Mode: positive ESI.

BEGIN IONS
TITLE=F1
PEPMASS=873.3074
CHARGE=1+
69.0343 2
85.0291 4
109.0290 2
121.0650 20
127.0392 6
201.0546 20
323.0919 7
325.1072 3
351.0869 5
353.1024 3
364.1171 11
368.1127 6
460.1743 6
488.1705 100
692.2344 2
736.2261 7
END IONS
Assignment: By mass alone: 127.0392 C6H7O3+, 121.0650 C8H9O+. Formula: undetermined. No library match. Observed at 319 s.

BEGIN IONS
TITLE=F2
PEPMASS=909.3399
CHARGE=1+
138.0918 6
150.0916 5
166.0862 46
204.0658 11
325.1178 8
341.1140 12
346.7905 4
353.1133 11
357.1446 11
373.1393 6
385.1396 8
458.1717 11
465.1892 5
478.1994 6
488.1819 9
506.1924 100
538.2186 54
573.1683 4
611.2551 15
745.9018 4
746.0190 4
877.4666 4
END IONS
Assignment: By mass alone: 150.0916 C9H12NO+, 138.0918 C8H12NO+. Formula: undetermined. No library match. Observed at 319 s.

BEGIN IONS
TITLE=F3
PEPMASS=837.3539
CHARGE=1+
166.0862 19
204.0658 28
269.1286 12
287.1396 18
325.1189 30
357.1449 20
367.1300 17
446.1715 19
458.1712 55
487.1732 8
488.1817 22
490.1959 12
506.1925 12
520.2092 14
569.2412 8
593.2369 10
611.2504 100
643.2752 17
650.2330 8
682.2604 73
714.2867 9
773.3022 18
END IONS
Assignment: Tentative composition C42H53N4O14+. Observed at 320 s.
Peak assignments: 773.3022: C40H45N4O12+ loss of C2H8O2 | 714.2867: C35H44N3O13+ loss of C7H9NO | 682.2604: C34H40N3O12+ loss of C8H13NO2 | 569.2412: C32H33N4O6+ | 520.2092: C28H30N3O7+ | 506.1925: C27H28N3O7+ | 490.1959: C24H30N2O9+• | 488.1817: C27H26N3O6+ | 487.1732: C24H27N2O9+ | 458.1712: C26H24N3O5+ | 446.1715: C25H24N3O5+ | 357.1449: C19H21N2O5+ | 325.1189: C18H17N2O4+ | 287.1396: C16H19N2O3+ | 269.1286: C16H17N2O2+ | 204.0658: C11H10NO3+ | 166.0862: C9H12NO2+

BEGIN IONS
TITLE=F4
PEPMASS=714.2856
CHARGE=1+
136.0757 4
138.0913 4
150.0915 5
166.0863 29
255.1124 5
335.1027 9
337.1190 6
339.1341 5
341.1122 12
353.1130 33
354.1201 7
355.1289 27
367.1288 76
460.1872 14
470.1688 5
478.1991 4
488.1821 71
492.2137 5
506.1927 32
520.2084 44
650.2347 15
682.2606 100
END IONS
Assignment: Likely formula C35H43N3O13 ([M+H]+, ion C35H44N3O13+). Observed at 320 s.
Peak assignments: 682.2606: C34H40N3O12+ loss of CH4O | 650.2347: C33H36N3O11+ loss of C2H8O2 | 520.2084: C28H30N3O7+ loss of C7H14O6 | 506.1927: C27H28N3O7+ | 492.2137: C27H30N3O6+ | 488.1821: C27H26N3O6+ | 460.1872: C26H26N3O5+ | 367.1288: C20H19N2O5+ | 355.1289: C19H19N2O5+ | 354.1201: C16H20NO8+ | 353.1130: C19H17N2O5+ | 341.1122: C15H19NO8+• | 339.1341: C19H19N2O4+ | 337.1190: C19H17N2O4+ | 335.1027: C19H15N2O4+ | 255.1124: C15H15N2O2+ | 166.0863: C9H12NO2+ | 150.0915: C9H12NO+ | 136.0757: C8H10NO+

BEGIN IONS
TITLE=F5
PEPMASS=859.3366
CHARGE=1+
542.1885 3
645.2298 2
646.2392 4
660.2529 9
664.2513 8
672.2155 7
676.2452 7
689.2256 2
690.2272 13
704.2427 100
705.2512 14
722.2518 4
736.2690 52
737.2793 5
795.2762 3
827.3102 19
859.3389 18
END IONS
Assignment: Tentative composition C42H52N4NaO14+. Observed at 321 s.
Peak assignments: 859.3389: C42H52N4NaO14+ (precursor) | 827.3102: C41H48N4NaO13+ loss of CH4O | 736.2690: C35H43N3NaO13+ loss of C7H9NO | 704.2427: C34H39N3NaO12+ loss of C8H13NO2 | 690.2272: C33H37N3NaO12+ loss of C9H15NO2 | 672.2155: C33H35N3NaO11+ loss of C9H17NO3 | 660.2529: C33H39N3NaO10+ loss of C9H13NO4

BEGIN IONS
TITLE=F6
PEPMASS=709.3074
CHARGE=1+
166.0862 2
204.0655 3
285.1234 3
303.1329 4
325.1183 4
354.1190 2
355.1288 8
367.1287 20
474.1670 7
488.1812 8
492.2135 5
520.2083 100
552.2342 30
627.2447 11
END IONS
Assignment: The ion is C35H49O15+. A better scan would help confirm this. Much of the strong signal is not assigned to this ion. Observed at 321 s.

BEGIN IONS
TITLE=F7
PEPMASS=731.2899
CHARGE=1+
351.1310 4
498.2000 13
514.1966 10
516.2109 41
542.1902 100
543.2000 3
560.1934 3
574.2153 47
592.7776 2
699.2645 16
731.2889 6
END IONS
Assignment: The ion is C35H48NaO15+. This ion alone may not settle the call. Much of the strong signal is not assigned to this ion. Observed at 321 s.

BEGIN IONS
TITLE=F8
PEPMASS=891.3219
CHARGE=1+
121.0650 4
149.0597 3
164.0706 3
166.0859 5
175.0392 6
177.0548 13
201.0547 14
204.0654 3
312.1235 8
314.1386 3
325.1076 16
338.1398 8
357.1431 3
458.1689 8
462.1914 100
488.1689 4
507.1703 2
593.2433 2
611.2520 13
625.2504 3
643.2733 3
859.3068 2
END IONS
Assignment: Tentative composition C45H51N2O17+. Observed at 323 s.
Peak assignments: 611.2520: C36H37NO8+• | 462.1914: C27H28NO6+ | 338.1398: C20H20NO4+ | 325.1076: C19H17O5+ | 312.1235: C18H18NO4+ | 201.0547: C12H9O3+ | 177.0548: C10H9O3+ | 175.0392: C10H7O3+ | 166.0859: C9H12NO2+ | 121.0650: C8H9O+

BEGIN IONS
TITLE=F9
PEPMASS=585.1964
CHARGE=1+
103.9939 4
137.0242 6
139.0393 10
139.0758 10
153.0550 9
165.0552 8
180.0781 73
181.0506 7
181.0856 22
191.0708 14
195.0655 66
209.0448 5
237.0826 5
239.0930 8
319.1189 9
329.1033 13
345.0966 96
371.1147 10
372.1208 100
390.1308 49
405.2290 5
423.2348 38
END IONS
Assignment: Likely formula C30H32O12 ([M+H]+, ion C30H33O12+). Observed at 324 s.
Peak assignments: 390.1308: C20H22O8+• | 372.1208: C20H20O7+• | 345.0966: C18H17O7+ | 329.1033: C18H17O6+ | 319.1189: C17H19O6+ | 209.0448: C10H9O5+ | 195.0655: C10H11O4+ | 191.0708: C11H11O3+ | 181.0856: C10H13O3+ | 181.0506: C9H9O4+ | 180.0781: C10H12O3+• | 165.0552: C9H9O3+ | 153.0550: C8H9O3+ | 139.0758: C8H11O2+ | 139.0393: C7H7O3+ | 137.0242: C7H5O3+

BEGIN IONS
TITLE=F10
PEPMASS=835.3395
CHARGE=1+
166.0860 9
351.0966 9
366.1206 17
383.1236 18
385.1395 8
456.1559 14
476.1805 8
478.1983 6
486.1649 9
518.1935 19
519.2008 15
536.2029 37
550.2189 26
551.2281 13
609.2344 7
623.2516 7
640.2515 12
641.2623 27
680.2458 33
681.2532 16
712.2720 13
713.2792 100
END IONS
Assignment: Tentative composition C42H51N4O14+. Observed at 325 s.
Peak assignments: 712.2720: C35H42N3O13+ loss of C7H9NO | 680.2458: C34H38N3O12+ loss of C8H13NO2 | 640.2515: C32H38N3O11+ loss of C10H13NO3 | 550.2189: C29H32N3O8+ | 536.2029: C28H30N3O8+ | 518.1935: C28H28N3O7+ | 486.1649: C27H24N3O6+ | 478.1983: C26H28N3O6+ | 476.1805: C26H26N3O6+ | 456.1559: C26H22N3O5+ | 385.1395: C20H21N2O6+ | 383.1236: C20H19N2O6+ | 366.1206: C20H18N2O5+• | 166.0860: C9H12NO2+

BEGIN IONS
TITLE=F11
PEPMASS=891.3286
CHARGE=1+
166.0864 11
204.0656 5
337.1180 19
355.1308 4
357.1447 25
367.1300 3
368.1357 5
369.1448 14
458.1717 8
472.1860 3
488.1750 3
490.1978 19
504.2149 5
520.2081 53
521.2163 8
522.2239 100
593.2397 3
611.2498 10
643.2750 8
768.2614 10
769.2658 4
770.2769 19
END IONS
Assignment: [M+H]+ of C44H50N4O16; probably Ep-PxB-4, C=CC1=C(C)C(=Cc2[nH]c(C3c4[nH]c(Cc5[nH]c(C=O)c(C)c5CCOC5OC(COC(=O)CC(=O)O)C(O)C(O)C5O)c(C)c4C(=O)C3C(=O)OC)c(CCC(=O)O)c2C)NC1=O or a near isomer. A better scan would help confirm this. Observed at 326 s.
Peak assignments: 770.2769: C37H44N3O15+ loss of C7H7NO | 768.2614: C37H42N3O15+ loss of C7H9NO | 522.2239: C28H32N3O7+ | 520.2081: C28H30N3O7+ | 490.1978: C27H28N3O6+ | 458.1717: C26H24N3O5+ | 369.1448: C20H21N2O5+ | 368.1357: C17H22NO8+ | 357.1447: C19H21N2O5+ | 337.1180: C19H17N2O4+ | 204.0656: C11H10NO3+ | 166.0864: C9H12NO2+
Chance of each structure for C44H50N4O16 [M+H]+: Ep-PxB-4, C=CC1=C(C)C(=Cc2[nH]c(C3c4[nH]c(Cc5[nH]c(C=O)c(C)c5CCOC5OC(COC(=O)CC(=O)O)C(O)C(O)C5O)c(C)c4C(=O)C3C(=O)OC)c(CCC(=O)O)c2C)NC1=O (0.73) | none of these (0.27)

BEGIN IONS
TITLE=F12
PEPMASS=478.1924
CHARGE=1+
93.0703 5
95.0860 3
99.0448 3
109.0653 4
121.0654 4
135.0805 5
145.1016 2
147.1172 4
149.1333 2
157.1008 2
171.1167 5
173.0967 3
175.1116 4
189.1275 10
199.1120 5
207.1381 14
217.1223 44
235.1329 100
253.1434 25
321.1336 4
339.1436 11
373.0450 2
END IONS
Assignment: Tentative composition C20H32NO12+. Observed at 326 s.
Peak assignments: 339.1436: C17H23O7+ loss of C3H9NO5 | 321.1336: C17H21O6+ loss of C3H11NO6 | 253.1434: C14H21O4+ | 235.1329: C14H19O3+ | 217.1223: C14H17O2+ | 207.1381: C13H19O2+ | 199.1120: C14H15O+ | 189.1275: C13H17O+ | 171.1167: C13H15+ | 147.1172: C11H15+ | 135.0805: C9H11O+ | 93.0703: C7H9+

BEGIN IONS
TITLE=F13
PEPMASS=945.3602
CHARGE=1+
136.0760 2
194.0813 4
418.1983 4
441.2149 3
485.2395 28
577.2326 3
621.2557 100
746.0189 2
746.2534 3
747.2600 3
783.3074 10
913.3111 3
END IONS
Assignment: Precursor loses C6H10O5 to 783.3074, C12H20O10 to 621.2557. Formula: undetermined. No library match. Observed at 326 s.

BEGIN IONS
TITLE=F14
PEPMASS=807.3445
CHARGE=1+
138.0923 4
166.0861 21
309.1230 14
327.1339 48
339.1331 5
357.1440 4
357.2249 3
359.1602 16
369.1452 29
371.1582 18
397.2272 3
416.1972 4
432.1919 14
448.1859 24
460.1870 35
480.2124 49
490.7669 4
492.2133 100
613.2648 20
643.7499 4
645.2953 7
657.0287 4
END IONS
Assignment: Tentatively C=CC1=C(C)C(Cc2[nH]c(C3c4[nH]c(Cc5[nH]c(C=O)c(C)c5CCOC5OC(CO)C(O)C(O)C5O)c(C)c4C(=O)C3C(=O)OC)c(CCC(=O)O)c2C)NC1=O or a related isomer (C41H50N4O13, [M+H]+). Class: Tetrapyrroles and derivatives. Observed at 327 s.
Peak assignments: 645.2953: C40H41N2O6+ loss of CH10N2O7 | 492.2133: C27H30N3O6+ | 480.2124: C26H30N3O6+ | 460.1870: C26H26N3O5+ | 448.1859: C25H26N3O5+ | 432.1919: C25H26N3O4+ | 416.1972: C25H26N3O3+ | 371.1582: C17H25NO8+• | 369.1452: C20H21N2O5+ | 359.1602: C19H23N2O5+ | 357.1440: C19H21N2O5+ | 327.1339: C18H19N2O4+ | 309.1230: C18H17N2O3+ | 166.0861: C9H12NO2+ | 138.0923: C8H12NO+
Chance of each structure for C41H50N4O13 [M+H]+: C=CC1=C(C)C(Cc2[nH]c(C3c4[nH]c(Cc5[nH]c(C=O)c(C)c5CCOC5OC(CO)C(O)C(O)C5O)c(C)c4C(=O)C3C(=O)OC)c(CCC(=O)O)c2C)NC1=O (0.59) | none of these (0.41)

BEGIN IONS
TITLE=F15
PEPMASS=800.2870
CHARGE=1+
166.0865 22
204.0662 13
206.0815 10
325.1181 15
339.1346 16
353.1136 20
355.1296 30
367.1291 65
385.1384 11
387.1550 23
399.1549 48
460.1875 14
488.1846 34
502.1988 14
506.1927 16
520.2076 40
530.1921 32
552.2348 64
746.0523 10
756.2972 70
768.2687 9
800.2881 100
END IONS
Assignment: Precursor loses CO2 to 756.2972. Formula: undetermined. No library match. Observed at 327 s.

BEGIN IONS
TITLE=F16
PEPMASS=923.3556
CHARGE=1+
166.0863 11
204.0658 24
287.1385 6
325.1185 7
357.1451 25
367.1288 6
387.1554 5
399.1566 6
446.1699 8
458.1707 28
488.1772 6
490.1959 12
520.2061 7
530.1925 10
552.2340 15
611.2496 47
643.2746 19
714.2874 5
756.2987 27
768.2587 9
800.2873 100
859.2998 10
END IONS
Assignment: Tentative composition C42H60NaO21+. This ion alone may not settle the call. Observed at 328 s.
Peak assignments: 611.2496: C33H39O11+ | 552.2340: C29H37NaO9+• | 490.1959: C27H31NaO7+• | 458.1707: C26H27NaO6+• | 399.1566: C24H24NaO4+

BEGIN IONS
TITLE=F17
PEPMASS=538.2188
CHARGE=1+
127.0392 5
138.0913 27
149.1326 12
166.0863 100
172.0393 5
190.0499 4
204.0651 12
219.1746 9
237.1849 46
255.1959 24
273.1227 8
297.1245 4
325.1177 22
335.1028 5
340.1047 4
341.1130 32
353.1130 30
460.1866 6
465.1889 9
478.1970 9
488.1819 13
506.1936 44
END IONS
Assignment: Likely formula C28H31N3O8 ([M+H]+, ion C28H32N3O8+). Observed at 328 s.
Peak assignments: 506.1936: C27H28N3O7+ loss of CH4O | 488.1819: C27H26N3O6+ loss of CH6O2 | 478.1970: C26H28N3O6+ loss of C2H4O2 | 460.1866: C26H26N3O5+ loss of C2H6O3 | 353.1130: C19H17N2O5+ loss of C9H15NO3 | 341.1130: C18H17N2O5+ loss of C10H15NO3 | 335.1028: C19H15N2O4+ | 325.1177: C18H17N2O4+ | 297.1245: C17H17N2O3+ | 237.1849: C15H25O2+ | 219.1746: C15H23O+ | 204.0651: C11H10NO3+ | 172.0393: C10H6NO2+ | 166.0863: C9H12NO2+ | 149.1326: C11H17+ | 138.0913: C8H12NO+ | 127.0392: C6H7O3+

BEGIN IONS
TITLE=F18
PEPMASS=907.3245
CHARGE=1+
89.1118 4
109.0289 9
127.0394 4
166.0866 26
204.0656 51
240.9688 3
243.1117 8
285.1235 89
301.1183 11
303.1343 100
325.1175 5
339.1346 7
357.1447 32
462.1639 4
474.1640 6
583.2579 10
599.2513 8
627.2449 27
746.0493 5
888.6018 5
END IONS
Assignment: Likely formula C44H50N4O17 ([M+H]+, ion C44H51N4O17+). Class: Tetrapyrroles and derivatives. Observed at 330 s.
Peak assignments: 357.1447: C19H21N2O5+ | 339.1346: C19H19N2O4+ | 303.1343: C16H19N2O4+ | 301.1183: C16H17N2O4+ | 285.1235: C16H17N2O3+ | 204.0656: C11H10NO3+ | 166.0866: C9H12NO2+ | 109.0289: C6H5O2+

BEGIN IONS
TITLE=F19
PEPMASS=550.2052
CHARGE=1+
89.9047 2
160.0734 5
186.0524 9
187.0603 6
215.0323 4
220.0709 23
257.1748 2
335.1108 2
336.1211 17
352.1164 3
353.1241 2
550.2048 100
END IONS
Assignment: Likely formula C28H33NO9 ([M+Na]+, ion C28H33NNaO9+). Observed at 330 s.
Peak assignments: 550.2048: C28H33NNaO9+ (precursor) | 353.1241: C17H21O8+ loss of C11H12NNaO | 352.1164: C18H19NNaO5+ loss of C10H14O4 | 336.1211: C18H19NNaO4+ | 335.1108: C15H20NaO7+ | 257.1748: C14H25O4+ | 220.0709: C10H13NaO4+• | 215.0323: C10H8NaO4+ | 187.0603: C8H11O5+ | 186.0524: C9H9NNaO2+ | 160.0734: C8H11NNaO+

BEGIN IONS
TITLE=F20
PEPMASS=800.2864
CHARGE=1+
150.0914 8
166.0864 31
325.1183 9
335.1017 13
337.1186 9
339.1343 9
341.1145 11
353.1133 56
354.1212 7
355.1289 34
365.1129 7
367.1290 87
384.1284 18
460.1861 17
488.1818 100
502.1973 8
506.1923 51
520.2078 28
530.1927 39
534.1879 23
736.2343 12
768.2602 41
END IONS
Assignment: Precursor loses CH4O to 768.2602. By mass alone: 150.0914 C9H12NO+. Formula: undetermined. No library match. Observed at 331 s.

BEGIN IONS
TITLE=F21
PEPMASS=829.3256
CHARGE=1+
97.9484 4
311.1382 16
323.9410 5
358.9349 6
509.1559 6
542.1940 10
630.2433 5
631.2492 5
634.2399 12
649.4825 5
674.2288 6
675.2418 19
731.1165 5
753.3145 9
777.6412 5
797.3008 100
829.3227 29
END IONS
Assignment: Likely formula C41H50N4O13 ([M+Na]+, ion C41H50N4NaO13+). Observed at 333 s.
Peak assignments: 829.3227: C41H50N4NaO13+ (precursor) | 797.3008: C40H46N4NaO12+ loss of CH4O | 753.3145: C41H45N4O10+ loss of H5NaO3 | 675.2418: C35H40NaO12+ loss of C6H10N4O
Chance of each structure for C41H50N4O13 [M+Na]+: C=CC1=C(C)C(Cc2[nH]c(C3c4[nH]c(Cc5[nH]c(C=O)c(C)c5CCOC5OC(CO)C(O)C(O)C5O)c(C)c4C(=O)C3C(=O)OC)c(CCC(=O)O)c2C)NC1=O (0.44) | none of these (0.56)

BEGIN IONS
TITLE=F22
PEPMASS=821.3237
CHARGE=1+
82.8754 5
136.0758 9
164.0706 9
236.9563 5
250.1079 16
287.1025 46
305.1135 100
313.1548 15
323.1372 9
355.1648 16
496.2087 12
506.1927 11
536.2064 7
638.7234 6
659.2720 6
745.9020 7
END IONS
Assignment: Likely formula C41H48N4O14 ([M+H]+, ion C41H49N4O14+). A better scan would help confirm this. Observed at 333 s.
Peak assignments: 659.2720: C35H39N4O9+ loss of C6H10O5 | 536.2064: C33H30NO6+ | 506.1927: C27H28N3O7+ | 496.2087: C26H30N3O7+ | 355.1648: C20H23N2O4+ | 313.1548: C18H21N2O3+ | 305.1135: C15H17N2O5+ | 287.1025: C15H15N2O4+ | 250.1079: C13H16NO4+ | 164.0706: C9H10NO2+ | 136.0758: C8H10NO+
Chance of each structure: COC(=O)C1C(=O)c2c([nH]c(Cc3[nH]c(C=O)c(C)c3CCOC3OC(CO)C(O)C(O)C3O)c2C)C1c1[nH]c(C=C2NC(=O)C(C3CO3)=C2C)c(C)c1CCC(=O)O as [M+H]+ (in silico) (0.08) | Ep-PxB-2, COC(=O)C1C(=O)c2c([nH]c(Cc3[nH]c(C=O)c(C)c3CCOC3OC(CO)C(O)C(O)C3O)c2C)C1c1[nH]c(C=C2NC(=O)C(C(O)CO)=C2C)c(C)c1CCC(=O)O as [M+H-H2O]+ (0.03) | none of these (0.89)

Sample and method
Species named by the depositors: Viridiplantae
Instrument: Orbitrap Fusion
Study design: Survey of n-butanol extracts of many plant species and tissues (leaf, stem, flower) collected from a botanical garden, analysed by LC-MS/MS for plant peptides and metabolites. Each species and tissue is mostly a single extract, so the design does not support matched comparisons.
This injection: setting: botanical garden, adult live plants
Data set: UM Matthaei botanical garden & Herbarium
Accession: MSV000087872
